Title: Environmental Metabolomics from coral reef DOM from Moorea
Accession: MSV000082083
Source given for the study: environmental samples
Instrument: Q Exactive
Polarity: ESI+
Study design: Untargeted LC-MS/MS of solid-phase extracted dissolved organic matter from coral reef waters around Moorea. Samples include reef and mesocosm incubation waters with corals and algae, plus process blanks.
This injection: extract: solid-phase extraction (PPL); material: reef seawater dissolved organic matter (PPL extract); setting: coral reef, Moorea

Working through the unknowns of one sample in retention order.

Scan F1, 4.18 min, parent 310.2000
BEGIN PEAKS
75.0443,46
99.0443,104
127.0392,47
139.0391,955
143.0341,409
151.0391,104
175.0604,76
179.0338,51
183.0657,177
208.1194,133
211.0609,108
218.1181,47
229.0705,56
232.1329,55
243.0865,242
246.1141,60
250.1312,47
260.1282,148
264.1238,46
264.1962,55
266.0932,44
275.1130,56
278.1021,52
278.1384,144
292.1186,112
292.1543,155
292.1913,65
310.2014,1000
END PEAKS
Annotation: Ion formula probably C17H28NO4+. Confidence 0.79.
Peaks:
- 75.0443 = C3H7O2+
- 99.0443 = C5H7O2+
- 127.0392 = C6H7O3+
- 139.0391 = C7H7O3+
- 143.0341 = C6H7O4+
- 151.0391 = C8H7O3+
- 183.0657 = C9H11O4+
- 232.1329 = C14H18NO2+
- 264.1962 = C16H26NO2+
- 292.1913 = C17H26NO3+
- 310.2014 = C17H28NO4+ precursor

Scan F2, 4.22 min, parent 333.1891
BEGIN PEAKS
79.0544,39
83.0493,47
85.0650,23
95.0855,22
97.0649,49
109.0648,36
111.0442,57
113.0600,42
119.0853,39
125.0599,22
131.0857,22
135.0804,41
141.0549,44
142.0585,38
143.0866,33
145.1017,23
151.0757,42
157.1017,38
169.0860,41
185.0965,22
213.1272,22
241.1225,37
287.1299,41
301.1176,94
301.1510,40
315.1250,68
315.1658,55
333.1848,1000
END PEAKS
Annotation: Small ions: 157.1017 C12H13+, 151.0757 C9H11O2+, 145.1017 C11H13+, 141.0549 C7H9O3+, 135.0804 C9H11O+, 131.0857 C10H11+, 125.0599 C7H9O2+, 119.0853 C9H11+, 113.0600 C6H9O2+, 111.0442 C6H7O2+, 109.0648 C7H9O+, 97.0649 C6H9O+, 95.0855 C7H11+, 85.0650 C5H9O+, 83.0493 C5H7O+, 79.0544 C6H7+.

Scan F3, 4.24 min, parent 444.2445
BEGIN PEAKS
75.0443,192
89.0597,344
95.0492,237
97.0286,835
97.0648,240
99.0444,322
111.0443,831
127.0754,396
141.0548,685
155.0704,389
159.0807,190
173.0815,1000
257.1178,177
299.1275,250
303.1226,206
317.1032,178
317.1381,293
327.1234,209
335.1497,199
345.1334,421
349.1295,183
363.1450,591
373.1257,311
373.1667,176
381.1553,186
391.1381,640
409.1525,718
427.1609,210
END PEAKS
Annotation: Ion C18H38NO11+, likely [M+NH4]+ of C18H34O11; structure open. A better scan would help confirm this. Confidence 0.87.
Ranked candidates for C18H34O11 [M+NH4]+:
- 0.08 COC(=O)CCOCCOCCOCCOCCOCCOCCOCC(=O)O
- 0.03 CC(=O)OCCOCCOCCOCCOCCOCCOCCOCC(=O)O
- 0.89 not listed
Peaks:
- 75.0443 = C3H7O2+
- 89.0597 = C4H9O2+
- 95.0492 = C6H7O+
- 97.0286 = C5H5O2+
- 97.0648 = C6H9O+
- 99.0444 = C5H7O2+
- 111.0443 = C6H7O2+
- 127.0754 = C7H11O2+
- 141.0548 = C7H9O3+
- 155.0704 = C8H11O3+
- 159.0807 = C11H11O+
- 173.0815 = C8H13O4+

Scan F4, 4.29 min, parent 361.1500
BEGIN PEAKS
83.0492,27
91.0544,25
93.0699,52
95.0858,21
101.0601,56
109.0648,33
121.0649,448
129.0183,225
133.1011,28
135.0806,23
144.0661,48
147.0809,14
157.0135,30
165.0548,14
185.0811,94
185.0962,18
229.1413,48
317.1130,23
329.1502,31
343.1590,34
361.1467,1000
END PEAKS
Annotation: Candidate ion formulas, none certain: C16H25O9+ (score 0.68, explains 78%). Top candidate: [M+H]+ of C16H24O9. If C16H25O9+: peaks explained: 185.0811 C9H13O4+, 157.0135 C6H5O5+, 135.0806 C9H11O+, 133.1011 C10H13+, 129.0183 C5H5O4+, 121.0649 C8H9O+, 109.0648 C7H9O+, 101.0601 C5H9O2+, 95.0858 C7H11+, 93.0699 C7H9+, 91.0544 C7H7+, 83.0492 C5H7O+.

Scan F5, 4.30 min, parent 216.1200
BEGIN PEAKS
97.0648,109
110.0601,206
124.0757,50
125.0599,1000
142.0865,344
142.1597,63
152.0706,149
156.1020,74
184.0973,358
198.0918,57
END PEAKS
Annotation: Small ions: 142.0865 C7H12NO2+.

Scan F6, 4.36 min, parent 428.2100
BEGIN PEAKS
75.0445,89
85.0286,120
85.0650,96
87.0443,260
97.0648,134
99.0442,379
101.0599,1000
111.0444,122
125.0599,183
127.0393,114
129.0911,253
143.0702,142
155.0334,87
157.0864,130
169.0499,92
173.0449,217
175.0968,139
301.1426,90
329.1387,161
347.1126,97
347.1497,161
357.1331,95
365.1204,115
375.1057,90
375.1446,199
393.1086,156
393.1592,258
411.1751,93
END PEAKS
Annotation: Small ions: 169.0499 C8H9O4+, 157.0864 C8H13O3+, 143.0702 C7H11O3+, 129.0911 C7H13O2+, 127.0393 C6H7O3+, 125.0599 C7H9O2+, 111.0444 C6H7O2+, 101.0599 C5H9O2+, 99.0442 C5H7O2+, 97.0648 C6H9O+, 87.0443 C4H7O2+, 85.0650 C5H9O+, 85.0286 C4H5O2+, 75.0445 C3H7O2+.

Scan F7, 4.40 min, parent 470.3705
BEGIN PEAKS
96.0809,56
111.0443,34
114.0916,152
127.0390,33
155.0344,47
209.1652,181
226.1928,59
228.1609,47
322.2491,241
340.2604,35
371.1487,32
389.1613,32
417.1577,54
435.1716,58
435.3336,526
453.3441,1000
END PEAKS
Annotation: Tentatively O=C1CCCCCNC(=O)CCCCCNC(=O)CCCCCNC(=O)CCCCCN1 (C24H44N4O4, [M+NH4]+). Confidence 0.61.
Ranked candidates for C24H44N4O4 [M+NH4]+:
- 0.61 O=C1CCCCCNC(=O)CCCCCNC(=O)CCCCCNC(=O)CCCCCN1
- 0.39 not listed
Peaks:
- 96.0809 = C6H10N+
- 114.0916 = C6H12NO+
- 155.0344 = C7H7O4+
- 209.1652 = C12H21N2O+
- 322.2491 = C18H32N3O2+
- 435.3336 = C24H43N4O3+
- 453.3441 = C24H45N4O4+

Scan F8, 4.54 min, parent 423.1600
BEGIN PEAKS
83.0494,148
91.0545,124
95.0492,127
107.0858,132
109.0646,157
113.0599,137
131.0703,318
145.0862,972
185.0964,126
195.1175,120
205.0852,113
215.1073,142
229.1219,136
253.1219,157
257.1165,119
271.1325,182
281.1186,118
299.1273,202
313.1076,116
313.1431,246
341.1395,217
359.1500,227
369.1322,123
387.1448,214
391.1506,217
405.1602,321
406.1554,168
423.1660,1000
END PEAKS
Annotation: Small ions: 145.0862 C7H13O3+, 131.0703 C6H11O3+, 113.0599 C6H9O2+, 109.0646 C7H9O+, 107.0858 C8H11+, 95.0492 C6H7O+, 91.0545 C7H7+, 83.0494 C5H7O+.

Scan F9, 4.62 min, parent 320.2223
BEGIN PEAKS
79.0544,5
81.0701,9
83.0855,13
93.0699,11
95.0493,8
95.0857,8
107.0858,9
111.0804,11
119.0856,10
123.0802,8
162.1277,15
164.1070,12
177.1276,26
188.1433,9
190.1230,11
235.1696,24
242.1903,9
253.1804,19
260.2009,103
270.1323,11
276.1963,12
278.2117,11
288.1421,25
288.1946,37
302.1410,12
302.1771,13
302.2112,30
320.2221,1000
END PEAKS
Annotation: Ion formula probably C19H30NO3+. Confidence 0.79.
Peaks:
- 79.0544 = C6H7+
- 81.0701 = C6H9+
- 83.0855 = C6H11+
- 93.0699 = C7H9+
- 95.0493 = C6H7O+
- 95.0857 = C7H11+
- 107.0858 = C8H11+
- 111.0804 = C7H11O+
- 119.0856 = C9H11+
- 123.0802 = C8H11O+
- 162.1277 = C11H16N+
- 164.1070 = C10H14NO+
- 177.1276 = C12H17O+
- 188.1433 = C13H18N+
- 190.1230 = C12H16NO+
- 235.1696 = C15H23O2+
- 242.1903 = C17H24N+
- 253.1804 = C15H25O3+
- 260.2009 = C17H26NO+
- 276.1963 = C17H26NO2+
- 278.2117 = C17H28NO2+
- 302.2112 = C19H28NO2+
- 320.2221 = C19H30NO3+ precursor

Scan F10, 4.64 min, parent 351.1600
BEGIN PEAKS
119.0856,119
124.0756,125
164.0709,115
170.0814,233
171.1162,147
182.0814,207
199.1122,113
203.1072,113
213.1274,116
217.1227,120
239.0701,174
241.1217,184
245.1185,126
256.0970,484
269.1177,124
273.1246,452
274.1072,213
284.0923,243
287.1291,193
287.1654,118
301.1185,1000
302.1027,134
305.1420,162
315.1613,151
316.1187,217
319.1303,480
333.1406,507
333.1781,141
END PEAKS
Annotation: Small ions: 170.0814 C8H12NO3+, 124.0756 C7H10NO+, 119.0856 C9H11+.

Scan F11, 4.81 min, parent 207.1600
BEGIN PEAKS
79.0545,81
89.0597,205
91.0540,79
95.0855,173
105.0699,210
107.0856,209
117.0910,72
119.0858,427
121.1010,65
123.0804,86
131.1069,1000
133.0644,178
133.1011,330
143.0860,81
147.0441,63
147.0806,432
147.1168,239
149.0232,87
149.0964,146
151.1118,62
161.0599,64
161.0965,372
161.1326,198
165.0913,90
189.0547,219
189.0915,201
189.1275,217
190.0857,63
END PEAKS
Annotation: Ion C10H23O4+, likely [M+H]+ of C10H22O4; structure open.

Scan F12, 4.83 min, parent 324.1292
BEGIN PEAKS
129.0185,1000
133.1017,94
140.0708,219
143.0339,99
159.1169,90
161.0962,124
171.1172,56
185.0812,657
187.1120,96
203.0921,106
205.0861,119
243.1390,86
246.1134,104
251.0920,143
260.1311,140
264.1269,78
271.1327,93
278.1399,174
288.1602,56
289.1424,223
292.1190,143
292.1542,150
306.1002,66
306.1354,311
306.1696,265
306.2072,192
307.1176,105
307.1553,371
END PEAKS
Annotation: Ion formula C12H22NO9+; adduct and structure open. A better scan would help confirm this.

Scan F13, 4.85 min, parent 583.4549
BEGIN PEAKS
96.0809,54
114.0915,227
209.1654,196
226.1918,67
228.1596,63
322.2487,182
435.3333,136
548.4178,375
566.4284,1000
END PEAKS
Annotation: Ion C30H59N6O5+, likely [M+NH4]+ of C30H55N5O5; structure open. Confidence 0.72.
Ranked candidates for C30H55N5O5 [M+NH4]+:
- 0.49 O=C1CCCCCNC(=O)CCCCCNC(=O)CCCCCNC(=O)CCCCCNC(=O)CCCCCN1
- 0.51 not listed
Peaks:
- 96.0809 = C6H10N+
- 114.0915 = C6H12NO+
- 209.1654 = C12H21N2O+
- 226.1918 = C12H24N3O+
- 228.1596 = C12H22NO3+
- 322.2487 = C18H32N3O2+
- 435.3333 = C24H43N4O3+
- 548.4178 = C30H54N5O4+
- 566.4284 = C30H56N5O5+

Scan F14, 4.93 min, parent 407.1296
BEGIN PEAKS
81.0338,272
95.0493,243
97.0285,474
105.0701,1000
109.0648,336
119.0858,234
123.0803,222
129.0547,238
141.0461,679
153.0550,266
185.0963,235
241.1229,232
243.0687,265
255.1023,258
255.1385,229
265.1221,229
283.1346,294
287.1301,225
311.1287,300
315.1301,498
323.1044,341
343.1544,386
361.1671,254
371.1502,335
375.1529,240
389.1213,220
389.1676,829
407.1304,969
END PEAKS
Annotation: Small ions: 153.0550 C8H9O3+, 129.0547 C6H9O3+, 123.0803 C8H11O+, 119.0858 C9H11+, 109.0648 C7H9O+, 105.0701 C8H9+, 97.0285 C5H5O2+, 95.0493 C6H7O+, 81.0338 C5H5O+.

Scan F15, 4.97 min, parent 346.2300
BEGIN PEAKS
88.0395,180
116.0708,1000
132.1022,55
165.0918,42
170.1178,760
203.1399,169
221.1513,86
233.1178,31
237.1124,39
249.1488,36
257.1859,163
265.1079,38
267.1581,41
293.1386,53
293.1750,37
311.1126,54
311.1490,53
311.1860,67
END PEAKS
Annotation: Small ions: 132.1022 C6H14NO2+, 116.0708 C5H10NO2+, 88.0395 C3H6NO2+.

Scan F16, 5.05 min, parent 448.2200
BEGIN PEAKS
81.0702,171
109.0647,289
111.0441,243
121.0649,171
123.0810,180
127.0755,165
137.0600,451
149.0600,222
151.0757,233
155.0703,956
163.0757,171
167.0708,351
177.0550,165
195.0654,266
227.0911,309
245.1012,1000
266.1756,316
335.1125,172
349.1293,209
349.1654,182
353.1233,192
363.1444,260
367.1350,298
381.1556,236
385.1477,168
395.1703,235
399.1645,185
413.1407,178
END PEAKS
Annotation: Small ions: 167.0708 C9H11O3+, 155.0703 C8H11O3+, 151.0757 C9H11O2+, 137.0600 C8H9O2+, 127.0755 C7H11O2+, 123.0810 C8H11O+, 121.0649 C8H9O+, 111.0441 C6H7O2+, 109.0647 C7H9O+, 81.0702 C6H9+.

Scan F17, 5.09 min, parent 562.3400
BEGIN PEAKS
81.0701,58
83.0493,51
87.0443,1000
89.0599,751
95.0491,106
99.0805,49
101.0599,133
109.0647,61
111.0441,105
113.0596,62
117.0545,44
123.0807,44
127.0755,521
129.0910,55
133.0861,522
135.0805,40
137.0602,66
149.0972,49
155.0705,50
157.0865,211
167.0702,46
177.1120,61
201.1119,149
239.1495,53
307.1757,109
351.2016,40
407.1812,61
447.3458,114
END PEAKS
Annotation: Small ions: 157.0865 C8H13O3+, 155.0705 C8H11O3+, 137.0602 C8H9O2+, 133.0861 C6H13O3+, 129.0910 C7H13O2+, 127.0755 C7H11O2+, 113.0596 C6H9O2+, 111.0441 C6H7O2+, 109.0647 C7H9O+, 101.0599 C5H9O2+, 95.0491 C6H7O+, 89.0599 C4H9O2+, 87.0443 C4H7O2+, 83.0493 C5H7O+, 81.0701 C6H9+. Candidate ion formulas, none certain: C31H48NO8+ (score 0.22, explains 97%).

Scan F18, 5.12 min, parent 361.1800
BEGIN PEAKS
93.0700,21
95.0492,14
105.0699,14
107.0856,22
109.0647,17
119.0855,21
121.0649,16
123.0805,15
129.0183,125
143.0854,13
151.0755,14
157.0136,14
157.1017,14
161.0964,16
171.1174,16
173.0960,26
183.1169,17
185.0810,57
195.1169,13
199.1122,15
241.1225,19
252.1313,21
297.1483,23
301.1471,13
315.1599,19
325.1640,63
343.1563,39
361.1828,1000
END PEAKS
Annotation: Small ions: 171.1174 C13H15+, 157.1017 C12H13+, 157.0136 C6H5O5+, 143.0854 C11H11+, 129.0183 C5H5O4+, 123.0805 C8H11O+, 121.0649 C8H9O+, 119.0855 C9H11+, 109.0647 C7H9O+, 107.0856 C8H11+, 105.0699 C8H9+, 95.0492 C6H7O+, 93.0700 C7H9+.

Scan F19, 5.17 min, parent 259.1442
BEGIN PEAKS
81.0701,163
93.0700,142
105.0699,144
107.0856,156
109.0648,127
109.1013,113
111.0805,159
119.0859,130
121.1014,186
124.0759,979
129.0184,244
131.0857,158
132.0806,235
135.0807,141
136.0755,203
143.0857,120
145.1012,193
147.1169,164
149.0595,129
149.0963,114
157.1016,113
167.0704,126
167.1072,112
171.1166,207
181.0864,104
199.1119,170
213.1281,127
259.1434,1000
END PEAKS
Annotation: Candidate ion formulas, none certain: C15H19N2O2+ (score 0.69, explains 94%). If C15H19N2O2+: fragments: 199.1119 C14H15O+, 171.1166 C13H15+, 167.1072 C10H15O2+, 157.1016 C12H13+, 149.0963 C10H13O+, 149.0595 C9H9O2+, 147.1169 C11H15+, 145.1012 C11H13+, 143.0857 C11H11+, 136.0755 C8H10NO+, 135.0807 C9H11O+, 132.0806 C9H10N+, 131.0857 C10H11+, 124.0759 C7H10NO+, 121.1014 C9H13+, 119.0859 C9H11+, 111.0805 C7H11O+, 109.1013 C8H13+, 109.0648 C7H9O+, 107.0856 C8H11+, 105.0699 C8H9+, 93.0700 C7H9+, 81.0701 C6H9+.
